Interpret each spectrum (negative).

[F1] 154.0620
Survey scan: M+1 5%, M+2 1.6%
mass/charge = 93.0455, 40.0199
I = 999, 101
Ion C6H8N3O2-, likely [M-H]- of C6H9N3O2; structure open. A better scan would help confirm this. Estimated probability 0.85. Retention 7.0 min. Collision energy 30.
Possible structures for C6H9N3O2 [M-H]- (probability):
- histidine, NC(Cc1c[nH]cn1)C(=O)O 0.25
- 3-Imidazolyl-alanine, NC(Cc1ncc[nH]1)C(=O)O 0.03
- not listed 0.72
Fragment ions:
- m/z 40.0199 C2H2N-
- m/z 93.0455 C5H5N2-

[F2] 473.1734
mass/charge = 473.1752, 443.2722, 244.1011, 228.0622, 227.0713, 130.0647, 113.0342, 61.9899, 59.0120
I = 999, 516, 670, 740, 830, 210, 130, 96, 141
Composition C16H25N8O9-; not identified further. A better scan would help confirm this. Estimated probability 0.96. Retention 7.0 min. Collision energy 30.

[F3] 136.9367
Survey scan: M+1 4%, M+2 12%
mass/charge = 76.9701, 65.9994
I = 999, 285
Ion C2HO3S2-, likely [M-H]- of C2H2O3S2; structure open. Estimated probability 0.96. Retention 7.0 min. Collision energy 30.
Possible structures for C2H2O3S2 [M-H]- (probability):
- sulfanylcarbonyloxymethanethioic S-acid, O=C(S)OC(=O)S 0.18
- sulfinyl(sulfinylmethoxy)methane, O=S=COC=S=O 0.03
- not listed 0.79
Fragment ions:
- m/z 76.9701 CHO2S-

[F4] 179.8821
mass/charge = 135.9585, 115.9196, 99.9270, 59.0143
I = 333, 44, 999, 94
Reads as inorganic or metal-containing ion. A better scan would help confirm this. Estimated probability 0.78. Retention 6.8 min. Collision energy 30.

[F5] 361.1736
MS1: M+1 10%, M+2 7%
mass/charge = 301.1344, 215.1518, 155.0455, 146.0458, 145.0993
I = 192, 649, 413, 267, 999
Tentative composition C14H25N4O7-. A better scan would help confirm this. Estimated probability 0.87. Retention 7.0 min. Collision energy 30.
Fragment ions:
- m/z 145.0993 C6H13N2O2-
- m/z 146.0458 C5H8NO4-
- m/z 155.0455 C6H7N2O3-
- m/z 215.1518 C9H19N4O2-

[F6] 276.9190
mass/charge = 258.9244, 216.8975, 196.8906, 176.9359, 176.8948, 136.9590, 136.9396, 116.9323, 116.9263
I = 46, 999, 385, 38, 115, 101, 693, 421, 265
Reads as inorganic or metal-containing ion. Estimated probability 0.80. Retention 6.8 min. Collision energy 30.

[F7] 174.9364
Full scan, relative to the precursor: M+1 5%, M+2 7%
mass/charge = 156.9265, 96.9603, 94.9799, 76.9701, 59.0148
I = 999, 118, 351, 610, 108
Reads as inorganic or metal-containing ion. Estimated probability 0.80. Retention 6.8 min. Collision energy 30.

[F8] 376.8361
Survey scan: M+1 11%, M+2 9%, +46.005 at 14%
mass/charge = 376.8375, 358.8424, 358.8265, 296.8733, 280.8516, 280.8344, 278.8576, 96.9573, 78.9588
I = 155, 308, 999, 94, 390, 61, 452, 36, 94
Reads as inorganic or metal-containing ion. A better scan would help confirm this. Estimated probability 0.78. Retention 6.9 min. Collision energy 30.

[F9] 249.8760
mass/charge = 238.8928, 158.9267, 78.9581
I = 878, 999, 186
Reads as inorganic or metal-containing ion. A better scan would help confirm this. Estimated probability 0.78. The spectrum may be mixed. Retention 6.9 min. Collision energy 30.

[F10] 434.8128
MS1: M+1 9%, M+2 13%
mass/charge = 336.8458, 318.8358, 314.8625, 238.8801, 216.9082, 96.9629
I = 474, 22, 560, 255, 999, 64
Reads as inorganic or metal-containing ion. Estimated probability 0.80. Retention 6.9 min. Collision energy 30.

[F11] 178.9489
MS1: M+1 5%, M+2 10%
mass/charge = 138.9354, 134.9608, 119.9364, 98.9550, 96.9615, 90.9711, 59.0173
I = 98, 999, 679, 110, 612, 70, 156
Reads as inorganic or metal-containing ion. Estimated probability 0.80. Retention 6.8 min. Collision energy 30.

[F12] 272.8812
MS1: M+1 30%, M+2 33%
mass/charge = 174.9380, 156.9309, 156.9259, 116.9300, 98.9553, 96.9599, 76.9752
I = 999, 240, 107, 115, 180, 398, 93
Reads as inorganic or metal-containing ion. Estimated probability 0.80. Retention 6.9 min. Collision energy 30.

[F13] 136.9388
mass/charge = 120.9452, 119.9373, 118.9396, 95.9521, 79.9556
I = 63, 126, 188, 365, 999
Reads as inorganic or metal-containing ion. Estimated probability 0.80. Retention 6.8 min. Collision energy 30.

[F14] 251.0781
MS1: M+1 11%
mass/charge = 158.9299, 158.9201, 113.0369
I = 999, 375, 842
Tentative composition C10H11N4O4-. A better scan would help confirm this. Much of the strong signal is not assigned to this ion. Retention 6.9 min. Collision energy 30.

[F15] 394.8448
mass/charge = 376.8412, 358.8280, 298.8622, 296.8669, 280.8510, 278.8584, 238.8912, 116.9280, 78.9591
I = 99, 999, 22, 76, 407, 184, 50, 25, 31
Reads as inorganic or metal-containing ion. Estimated probability 0.80. Retention 6.9 min. Collision energy 30.

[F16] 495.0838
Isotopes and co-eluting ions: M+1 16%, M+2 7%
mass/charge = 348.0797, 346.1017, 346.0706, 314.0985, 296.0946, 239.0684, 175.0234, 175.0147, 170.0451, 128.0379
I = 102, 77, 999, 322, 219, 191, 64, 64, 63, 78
Ion C16H23N4O10S2-, likely [M-H]- of C16H24N4O10S2; structure open. Estimated probability 0.83. Retention 6.9 min. Collision energy 30.
Possible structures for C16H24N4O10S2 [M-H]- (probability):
- CC(=O)NC(CCC(=O)NC(CSSCC(NC=O)C(=O)O)C(=O)NCC(=O)O)C(=O)O (in silico) 0.16
- not listed 0.84
Fragment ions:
- m/z 170.0451 C7H8NO4-
- m/z 346.0706 C12H16N3O7S-

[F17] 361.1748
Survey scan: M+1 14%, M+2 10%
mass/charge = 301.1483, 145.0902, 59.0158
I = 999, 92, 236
Tentative composition C14H25N4O7-. A better scan would help confirm this. Much of the strong signal is not assigned to this ion. Retention 7.0 min. Collision energy 30.

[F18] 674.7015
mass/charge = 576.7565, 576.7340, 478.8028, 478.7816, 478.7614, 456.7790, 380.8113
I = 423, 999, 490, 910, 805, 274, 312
Reads as inorganic or metal-containing ion. A better scan would help confirm this. Estimated probability 0.78. Retention 6.8 min. Collision energy 30.

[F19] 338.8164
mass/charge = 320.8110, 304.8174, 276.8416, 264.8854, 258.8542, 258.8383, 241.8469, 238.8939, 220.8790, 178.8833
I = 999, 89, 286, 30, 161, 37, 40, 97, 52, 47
Reads as inorganic or metal-containing ion. Estimated probability 0.80. Retention 6.9 min. Collision energy 30.

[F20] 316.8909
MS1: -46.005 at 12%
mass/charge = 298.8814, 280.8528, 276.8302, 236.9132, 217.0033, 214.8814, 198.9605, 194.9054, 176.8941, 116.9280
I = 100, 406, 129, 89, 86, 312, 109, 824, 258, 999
Reads as inorganic or metal-containing ion. A better scan would help confirm this. Estimated probability 0.66. Retention 6.9 min. Collision energy 30.

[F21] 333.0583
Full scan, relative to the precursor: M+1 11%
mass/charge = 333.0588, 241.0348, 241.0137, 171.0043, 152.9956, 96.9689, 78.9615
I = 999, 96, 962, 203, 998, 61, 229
Composition C9H18O11P-; not identified further. A better scan would help confirm this. Retention 7.0 min. Collision energy 30.

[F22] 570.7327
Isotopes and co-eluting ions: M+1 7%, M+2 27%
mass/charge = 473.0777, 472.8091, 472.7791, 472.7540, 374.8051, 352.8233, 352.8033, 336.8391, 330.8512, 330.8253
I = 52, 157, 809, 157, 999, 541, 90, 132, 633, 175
Reads as inorganic or metal-containing ion. A better scan would help confirm this. Estimated probability 0.78. Retention 6.8 min. Collision energy 30.

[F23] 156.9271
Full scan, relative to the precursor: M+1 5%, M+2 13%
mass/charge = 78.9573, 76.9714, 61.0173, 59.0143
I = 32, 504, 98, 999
Mass differences fit SO3 to 76.9714. Retention 6.8 min. Collision energy 30.

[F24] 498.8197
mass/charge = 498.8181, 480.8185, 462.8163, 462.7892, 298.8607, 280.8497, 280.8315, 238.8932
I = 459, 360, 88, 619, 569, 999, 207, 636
Reads as inorganic or metal-containing ion. A better scan would help confirm this. Estimated probability 0.78. Retention 6.9 min. Collision energy 30.

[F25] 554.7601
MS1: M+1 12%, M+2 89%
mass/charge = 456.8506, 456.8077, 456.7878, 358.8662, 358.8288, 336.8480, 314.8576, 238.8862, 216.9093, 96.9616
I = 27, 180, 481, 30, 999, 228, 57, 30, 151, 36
Reads as inorganic or metal-containing ion. Estimated probability 0.80. Retention 6.9 min. Collision energy 30.

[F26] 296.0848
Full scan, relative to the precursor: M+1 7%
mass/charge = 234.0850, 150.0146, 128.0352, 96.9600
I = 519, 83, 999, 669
Likely gamma-Glutamylglutamine, NC(=O)CCC(NC(=O)CCC(N)C(=O)O)C(=O)O (C10H17N3O6, [M+Na-2H]-). Another ion of the same compound would help confirm this. Estimated probability 0.74. Retention 6.9 min. Collision energy 30.
Fragment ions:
- m/z 128.0352 C5H6NO3-
- m/z 234.0850 C9H13N3NaO3-

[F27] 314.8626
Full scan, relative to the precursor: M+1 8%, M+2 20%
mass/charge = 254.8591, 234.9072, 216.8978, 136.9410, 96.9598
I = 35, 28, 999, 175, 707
Reads as inorganic or metal-containing ion. Estimated probability 0.80. Retention 6.8 min. Collision energy 30.

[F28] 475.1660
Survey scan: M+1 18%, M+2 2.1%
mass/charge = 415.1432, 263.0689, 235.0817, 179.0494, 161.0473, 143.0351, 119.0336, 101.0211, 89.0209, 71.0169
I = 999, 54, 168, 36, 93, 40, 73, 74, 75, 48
Tentative composition C17H31O15-. Another ion of the same compound would help confirm this. Estimated probability 0.66. Retention 7.0 min. Collision energy 30.
Fragment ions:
- m/z 235.0817 C9H15O7-
- m/z 415.1432 C15H27O13-

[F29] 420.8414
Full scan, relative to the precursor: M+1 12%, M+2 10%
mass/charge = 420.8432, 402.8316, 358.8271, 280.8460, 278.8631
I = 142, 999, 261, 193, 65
Reads as inorganic or metal-containing ion. Estimated probability 0.80. Retention 6.9 min. Collision energy 30.

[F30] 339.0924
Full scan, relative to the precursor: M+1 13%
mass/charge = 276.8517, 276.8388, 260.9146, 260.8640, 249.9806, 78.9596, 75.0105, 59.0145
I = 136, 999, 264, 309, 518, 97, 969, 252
Tentative composition C12H19O11-. Much of the strong signal is not assigned to this ion. Retention 7.0 min. Collision energy 30.

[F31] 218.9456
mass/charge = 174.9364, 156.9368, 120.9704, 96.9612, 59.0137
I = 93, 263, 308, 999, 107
Reads as inorganic or metal-containing ion. A better scan would help confirm this. Estimated probability 0.74. The spectrum may be mixed. Retention 6.9 min. Collision energy 30.

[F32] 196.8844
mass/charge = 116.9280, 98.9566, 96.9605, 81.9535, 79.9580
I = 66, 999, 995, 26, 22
Reads as inorganic or metal-containing ion. Estimated probability 0.80. The spectrum may be mixed. Retention 6.9 min. Collision energy 30.

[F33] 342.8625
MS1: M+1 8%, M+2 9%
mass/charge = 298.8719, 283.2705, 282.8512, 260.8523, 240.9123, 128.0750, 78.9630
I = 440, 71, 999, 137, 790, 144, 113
Reads as inorganic or metal-containing ion. A better scan would help confirm this. Estimated probability 0.78. Retention 7.0 min. Collision energy 30.

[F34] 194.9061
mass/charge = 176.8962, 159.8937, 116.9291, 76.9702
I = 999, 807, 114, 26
Reads as inorganic or metal-containing ion. Estimated probability 0.80. Retention 7.0 min. Collision energy 30.

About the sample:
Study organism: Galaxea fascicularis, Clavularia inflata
MS platform: ABI Sciex 6600 TripleTOF
Study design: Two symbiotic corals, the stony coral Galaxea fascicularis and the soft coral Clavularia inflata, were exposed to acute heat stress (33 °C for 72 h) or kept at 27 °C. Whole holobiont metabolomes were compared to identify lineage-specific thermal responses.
Time: 72 h
Material: whole coral holobiont
Treatment: heat stress (33 °C)
Method: HILIC, negative mode
Sample: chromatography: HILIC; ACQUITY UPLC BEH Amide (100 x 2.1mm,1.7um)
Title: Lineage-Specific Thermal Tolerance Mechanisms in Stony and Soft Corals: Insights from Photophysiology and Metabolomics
